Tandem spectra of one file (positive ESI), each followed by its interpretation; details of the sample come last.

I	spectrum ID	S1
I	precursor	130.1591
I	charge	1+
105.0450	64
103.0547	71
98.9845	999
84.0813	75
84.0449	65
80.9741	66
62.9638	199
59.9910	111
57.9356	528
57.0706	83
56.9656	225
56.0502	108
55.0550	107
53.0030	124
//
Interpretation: Composition C8H20N+; not identified further. This scan alone may not settle the call. Some main peaks are unassigned, so the spectrum may be mixed. Observed at 123 s.

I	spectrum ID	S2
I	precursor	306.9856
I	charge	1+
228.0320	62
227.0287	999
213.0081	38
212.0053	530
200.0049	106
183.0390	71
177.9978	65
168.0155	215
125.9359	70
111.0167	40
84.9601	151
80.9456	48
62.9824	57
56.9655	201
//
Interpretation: Likely metal adduct ion. (p = 0.50). Observed at 124 s.

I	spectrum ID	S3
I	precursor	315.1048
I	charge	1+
199.0213	79 C6H8NaO6+
162.9998	173
143.0273	78
139.0727	999 C6H12NaO2+
102.0376	73
100.0218	571
94.0290	218
93.0212	98
85.0289	751 C4H5O2+
84.9601	124
81.0704	171 C6H9+
79.0549	112 C6H7+
60.0815	84
56.9655	165
//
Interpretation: Likely formula C12H20O8 ([M+Na]+, ion C12H20NaO8+). (p = 0.88). Observed at 133 s.

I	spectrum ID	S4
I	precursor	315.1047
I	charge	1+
220.9035	65
199.0214	103 C6H8NaO6+
163.0002	171
139.0728	999 C6H12NaO2+
103.0394	206 C4H7O3+
100.0220	283
94.0291	87
93.0213	78
89.0601	137 C4H9O2+
87.0444	107 C4H7O2+
85.0290	229 C4H5O2+
84.9602	104
81.0705	89 C6H9+
56.9656	134
//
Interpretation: Likely formula C12H20O8 ([M+Na]+, ion C12H20NaO8+). (p = 0.88). Observed at 135 s.

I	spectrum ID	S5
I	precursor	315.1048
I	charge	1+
268.9252	60
139.0728	379 C6H12NaO2+
133.0860	100 C6H13O3+
131.0702	70 C6H11O3+
104.0425	67
103.0756	59 C5H11O2+
103.0392	999 C4H7O3+
100.0220	164
89.0602	791 C4H9O2+
87.0445	495 C4H7O2+
85.0290	79 C4H5O2+
84.9601	114
59.0499	139 C3H7O+
56.9656	166
//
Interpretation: Likely formula C12H20O8 ([M+Na]+, ion C12H20NaO8+). This scan alone may not settle the call. (p = 0.84). Observed at 137 s.

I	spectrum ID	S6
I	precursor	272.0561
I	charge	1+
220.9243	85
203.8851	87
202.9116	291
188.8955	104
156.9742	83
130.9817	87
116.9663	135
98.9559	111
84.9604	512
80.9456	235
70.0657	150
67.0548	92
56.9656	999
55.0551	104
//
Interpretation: Likely inorganic or metal-containing ion. (p = 0.80). Observed at 141 s.

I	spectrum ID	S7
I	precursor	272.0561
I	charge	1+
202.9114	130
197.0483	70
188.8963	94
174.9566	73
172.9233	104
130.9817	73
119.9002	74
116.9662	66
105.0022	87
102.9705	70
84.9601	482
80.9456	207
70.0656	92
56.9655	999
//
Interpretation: Likely inorganic or metal-containing ion. (p = 0.80). Observed at 143 s.

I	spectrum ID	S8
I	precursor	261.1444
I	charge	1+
130.0499	80 C5H8NO3+
121.0649	84 C8H9O+
107.0494	35
105.0450	40 C6H5N2+
93.0703	38
91.0547	31
86.0969	862 C5H12N+
85.0289	68 C4H5O2+
84.0449	999 C4H6NO+
79.0548	64 C6H7+
69.0706	163 C5H9+
56.9655	49
56.0503	242 C3H6N+
//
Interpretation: Tentatively gamma-Glutamylleucine, CC(C)CC(NC(=O)CCC(N)C(=O)O)C(=O)O or a related isomer (C11H20N2O5, [M+H]+). Class: Carboxylic acids and derivatives. (p = 0.55). Observed at 150 s.
Chance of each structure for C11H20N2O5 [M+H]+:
gamma-Glutamylleucine, CC(C)CC(NC(=O)CCC(N)C(=O)O)C(=O)O, p=55%
gamma-Glu-Ile, CCC(C)C(NC(=O)CCC(N)C(=O)O)C(=O)O, p=15%
2-[[(4S)-4-amino-4-carboxybutanoyl]amino]hexanoic acid, CCCCC(NC(=O)CCC(N)C(=O)O)C(=O)O, p=8%
other, p=22%

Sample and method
Run type: pooled QC
Method: reversed-phase C18 LC, Q Exactive, data-dependent MS/MS
Dataset: MetaboLights MTBLS946 - GNPS Urinary metabolomics reveals kynurenine pathway perturbation in newborns with transposition of great arteries after surgical repair.
Tags: GNPS Metabolomics MetaboLights
